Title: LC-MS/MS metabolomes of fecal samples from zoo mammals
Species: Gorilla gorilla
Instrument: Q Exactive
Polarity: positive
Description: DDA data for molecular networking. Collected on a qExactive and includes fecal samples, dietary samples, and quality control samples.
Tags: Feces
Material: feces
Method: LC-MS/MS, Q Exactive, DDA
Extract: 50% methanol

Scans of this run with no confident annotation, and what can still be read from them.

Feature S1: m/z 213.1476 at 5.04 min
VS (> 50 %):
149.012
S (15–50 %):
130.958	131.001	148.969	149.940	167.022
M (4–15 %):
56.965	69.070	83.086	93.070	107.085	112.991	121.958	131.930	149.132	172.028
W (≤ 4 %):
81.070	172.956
Ion formula C12H21O3+; adduct and structure open. This scan alone may not settle the call. Some main peaks are unassigned, so the spectrum may be mixed.

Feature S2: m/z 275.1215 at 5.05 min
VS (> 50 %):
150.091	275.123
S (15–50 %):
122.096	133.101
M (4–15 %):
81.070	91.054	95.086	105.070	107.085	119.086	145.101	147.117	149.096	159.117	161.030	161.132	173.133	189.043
Small ions: 161.132 C12H17+, 159.117 C12H15+, 150.091 C9H12NO+, 147.117 C11H15+, 145.101 C11H13+, 133.101 C10H13+, 122.096 C8H12N+, 119.086 C9H11+, 105.070 C8H9+, 95.086 C7H11+, 81.070 C6H9+.

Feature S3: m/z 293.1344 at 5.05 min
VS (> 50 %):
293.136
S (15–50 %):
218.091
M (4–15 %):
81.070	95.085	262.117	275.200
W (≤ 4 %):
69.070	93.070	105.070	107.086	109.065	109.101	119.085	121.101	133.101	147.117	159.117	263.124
Best ion formula, uncertain: C14H22NaO5+. (p = 0.56).
Fragment ions: 293.136 C14H22NaO5+ precursor; 263.124 C13H20NaO4+ loss of CH2O; 262.117 C13H19NaO4+•; 218.091 C11H15NaO3+•; 159.117 C12H15+; 147.117 C11H15+; 133.101 C10H13+; 121.101 C9H13+; 119.085 C9H11+; 109.101 C8H13+; 109.065 C7H9O+; 107.086 C8H11+; 105.070 C8H9+; 95.085 C7H11+; 93.070 C7H9+; 81.070 C6H9+; 69.070 C5H9+

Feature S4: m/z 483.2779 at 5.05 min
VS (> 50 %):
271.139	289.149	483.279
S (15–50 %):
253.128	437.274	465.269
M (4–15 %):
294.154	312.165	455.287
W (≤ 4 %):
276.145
Losses from the precursor: H2O to 465.269, CH2O2 to 437.274.

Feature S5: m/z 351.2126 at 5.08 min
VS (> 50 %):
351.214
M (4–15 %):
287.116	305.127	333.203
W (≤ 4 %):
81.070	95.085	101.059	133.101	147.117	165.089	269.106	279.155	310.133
Best ion formula, uncertain: C18H32NaO5+.

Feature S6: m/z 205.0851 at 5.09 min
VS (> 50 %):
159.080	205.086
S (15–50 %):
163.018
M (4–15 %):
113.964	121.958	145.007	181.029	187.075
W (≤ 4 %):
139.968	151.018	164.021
Likely formula C12H12O3 ([M+H]+, ion C12H13O3+). (p = 0.84).
Structure candidates for C12H12O3 [M+H]+, most likely first: Cc1ccc2c(CC(=O)O)coc2c1C (0.15); none of these (0.85)
Fragment ions: 205.086 C12H13O3+ precursor; 187.075 C12H11O2+ loss of H2O; 159.080 C11H11O+ loss of CH2O2

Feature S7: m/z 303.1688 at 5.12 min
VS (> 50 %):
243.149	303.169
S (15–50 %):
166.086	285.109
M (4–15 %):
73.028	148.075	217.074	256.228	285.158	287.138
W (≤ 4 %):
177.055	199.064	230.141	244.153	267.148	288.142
[M+H]+ of C17H22N2O3; a weak lead is CCC1=C(C)C(=O)NC1=Cc1[nH]c(C)c(CCC(=O)O)c1C or something close to it. Class: Tetrapyrroles and derivatives. (p = 0.51).
Structure candidates for C17H22N2O3 [M+H]+, most likely first: CCC1=C(C)C(=O)NC1=Cc1[nH]c(C)c(CCC(=O)O)c1C (0.29); CCC1=C(CC)C(=Cc2[nH]cc(CCC(=O)O)c2C)NC1=O (0.05); CCC1=C(C)C(=O)NC1=Cc1cc(C)c(CCCC(=O)O)[nH]1 (0.04); none of these (0.62)
Fragment ions: 303.169 C17H23N2O3+ precursor; 287.138 C16H19N2O3+ loss of CH4; 243.149 C15H19N2O+ loss of C2H4O2; 166.086 C9H12NO2+; 148.075 C9H10NO+; 73.028 C3H5O2+

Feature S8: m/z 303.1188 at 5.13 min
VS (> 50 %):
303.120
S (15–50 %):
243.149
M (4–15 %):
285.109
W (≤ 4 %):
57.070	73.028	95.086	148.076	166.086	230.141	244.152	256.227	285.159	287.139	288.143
Best ion formula, uncertain: C15H20NaO5+. This scan alone may not settle the call.

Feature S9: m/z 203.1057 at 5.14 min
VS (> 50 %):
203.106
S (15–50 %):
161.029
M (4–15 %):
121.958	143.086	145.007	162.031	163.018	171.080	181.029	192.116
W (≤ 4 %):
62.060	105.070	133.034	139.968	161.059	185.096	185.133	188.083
Best ion formula, uncertain: C13H15O2+. Possibly formed in the source.

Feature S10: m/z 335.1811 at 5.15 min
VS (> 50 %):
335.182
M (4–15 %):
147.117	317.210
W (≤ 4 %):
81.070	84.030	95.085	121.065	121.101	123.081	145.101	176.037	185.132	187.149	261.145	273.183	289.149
Best ion formula, uncertain: C17H28NaO5+. Another ion of the same compound would help confirm this. (p = 0.58).
Fragment ions: 335.182 C17H28NaO5+ precursor; 273.183 C16H26NaO2+ loss of CH2O3; 261.145 C14H22NaO3+ loss of C3H6O2; 187.149 C14H19+; 185.132 C14H17+; 147.117 C11H15+; 145.101 C11H13+; 123.081 C8H11O+; 121.101 C9H13+; 121.065 C8H9O+; 95.085 C7H11+; 81.070 C6H9+

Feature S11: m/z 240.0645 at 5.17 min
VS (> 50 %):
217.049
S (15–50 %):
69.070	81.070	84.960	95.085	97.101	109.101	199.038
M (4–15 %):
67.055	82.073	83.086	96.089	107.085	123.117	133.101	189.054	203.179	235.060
Small ions: 83.086 C6H11+, 81.070 C6H9+, 69.070 C5H9+, 67.055 C5H7+.

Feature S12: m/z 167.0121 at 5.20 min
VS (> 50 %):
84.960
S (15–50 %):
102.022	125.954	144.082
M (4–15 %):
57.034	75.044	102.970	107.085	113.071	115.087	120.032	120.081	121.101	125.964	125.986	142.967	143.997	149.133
Probably not a sample metabolite as such: calcium adduct ion, CaC5H7N2O2+. (p = 0.60)

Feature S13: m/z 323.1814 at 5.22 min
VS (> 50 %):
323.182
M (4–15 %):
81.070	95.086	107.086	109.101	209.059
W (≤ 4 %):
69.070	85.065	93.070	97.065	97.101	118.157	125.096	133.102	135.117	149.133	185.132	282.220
Likely formula C16H28O5 ([M+Na]+, ion C16H28NaO5+). Another ion of the same compound would help confirm this. (p = 0.88).
Fragment ions: 323.182 C16H28NaO5+ precursor; 185.132 C14H17+; 149.133 C11H17+; 135.117 C10H15+; 133.102 C10H13+; 125.096 C8H13O+; 109.101 C8H13+; 107.086 C8H11+; 97.101 C7H13+; 97.065 C6H9O+; 95.086 C7H11+; 93.070 C7H9+; 85.065 C5H9O+; 81.070 C6H9+; 69.070 C5H9+

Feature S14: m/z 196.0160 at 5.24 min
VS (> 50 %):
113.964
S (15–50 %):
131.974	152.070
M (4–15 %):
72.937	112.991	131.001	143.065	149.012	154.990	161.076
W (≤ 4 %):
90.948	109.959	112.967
Probably not a sample metabolite as such: iron adduct ion, FeC6H10N3O+. (p = 0.86)

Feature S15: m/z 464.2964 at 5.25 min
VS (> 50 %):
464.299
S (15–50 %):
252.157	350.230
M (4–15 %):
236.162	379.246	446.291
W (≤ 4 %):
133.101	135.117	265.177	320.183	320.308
Best ion formula, uncertain: C24H43NNaO6+. (p = 0.53).
Fragment ions: 464.299 C24H43NNaO6+ precursor; 379.246 C20H36NaO5+ loss of C4H7NO; 350.230 C18H33NNaO4+; 320.183 C16H27NNaO4+; 265.177 C14H26NaO3+; 252.157 C12H23NNaO3+; 236.162 C12H23NNaO2+; 135.117 C10H15+; 133.101 C10H13+

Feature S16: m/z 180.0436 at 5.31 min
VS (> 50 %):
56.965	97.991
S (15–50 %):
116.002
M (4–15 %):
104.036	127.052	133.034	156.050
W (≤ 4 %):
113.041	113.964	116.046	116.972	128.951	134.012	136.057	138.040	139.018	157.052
Probably not a sample metabolite as such: calcium adduct ion, CaC6H10N3O+. (p = 0.94)

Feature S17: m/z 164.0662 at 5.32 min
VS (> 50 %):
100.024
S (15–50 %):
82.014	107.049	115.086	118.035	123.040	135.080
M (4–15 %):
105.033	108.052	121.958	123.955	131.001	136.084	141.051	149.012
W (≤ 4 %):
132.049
No annotation.

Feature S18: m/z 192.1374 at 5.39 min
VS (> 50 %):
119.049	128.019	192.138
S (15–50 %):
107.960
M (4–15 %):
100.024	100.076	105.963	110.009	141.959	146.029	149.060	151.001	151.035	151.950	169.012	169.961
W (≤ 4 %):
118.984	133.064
Ion formula C12H18NO+; adduct and structure open.

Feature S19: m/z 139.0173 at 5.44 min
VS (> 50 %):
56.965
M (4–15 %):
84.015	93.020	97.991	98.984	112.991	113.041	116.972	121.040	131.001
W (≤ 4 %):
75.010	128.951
Probably not a sample metabolite as such: calcium adduct ion, CaC4H7N2O+. (p = 0.92)

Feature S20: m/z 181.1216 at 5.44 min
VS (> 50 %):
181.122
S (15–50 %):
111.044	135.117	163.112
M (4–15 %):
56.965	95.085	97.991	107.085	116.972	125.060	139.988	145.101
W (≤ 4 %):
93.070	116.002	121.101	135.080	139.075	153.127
Likely formula C11H16O2 ([M+H]+, ion C11H17O2+). (p = 0.82).
Fragment ions: 181.122 C11H17O2+ precursor; 163.112 C11H15O+ loss of H2O; 153.127 C10H17O+ loss of CO; 145.101 C11H13+ loss of 2 H2O; 139.075 C8H11O2+ loss of C3H6; 135.117 C10H15+ loss of CH2O2; 135.080 C9H11O+ loss of C2H6O; 125.060 C7H9O2+ loss of C4H8; 121.101 C9H13+ loss of C2H4O2; 111.044 C6H7O2+ loss of C5H10; 107.085 C8H11+ loss of C3H6O2; 95.085 C7H11+ loss of C4H6O2; 93.070 C7H9+ loss of C4H8O2

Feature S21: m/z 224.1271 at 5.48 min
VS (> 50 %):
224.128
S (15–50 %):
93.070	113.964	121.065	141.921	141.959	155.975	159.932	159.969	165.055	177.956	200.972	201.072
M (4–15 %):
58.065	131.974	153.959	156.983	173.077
Best ion formula, uncertain: C12H18NO3+. This spectrum alone may not be enough to confirm it. Some main peaks are unassigned, so the spectrum may be mixed.

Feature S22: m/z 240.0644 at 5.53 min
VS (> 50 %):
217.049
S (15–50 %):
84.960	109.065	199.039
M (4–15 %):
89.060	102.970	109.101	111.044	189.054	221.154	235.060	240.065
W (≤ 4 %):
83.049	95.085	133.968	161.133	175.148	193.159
Probably not a sample metabolite as such: calcium adduct ion, CaC8H14N3O3+. (p = 0.84)

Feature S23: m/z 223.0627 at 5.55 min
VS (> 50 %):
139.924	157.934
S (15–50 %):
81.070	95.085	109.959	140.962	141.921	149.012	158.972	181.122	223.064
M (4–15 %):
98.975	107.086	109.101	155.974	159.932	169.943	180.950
Reads as inorganic or metal-containing ion. This scan alone may not settle the call. (p = 0.78)

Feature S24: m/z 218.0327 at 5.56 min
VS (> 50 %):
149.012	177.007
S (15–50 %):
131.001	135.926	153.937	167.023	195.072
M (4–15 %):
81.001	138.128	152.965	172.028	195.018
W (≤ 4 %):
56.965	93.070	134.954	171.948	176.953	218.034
Reads as metal adduct ion. (p = 0.84)

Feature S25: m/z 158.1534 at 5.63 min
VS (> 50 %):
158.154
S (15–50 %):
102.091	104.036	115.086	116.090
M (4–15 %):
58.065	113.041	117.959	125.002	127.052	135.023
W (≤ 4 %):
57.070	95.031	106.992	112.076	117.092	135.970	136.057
Best ion formula, uncertain: C9H20NO+.
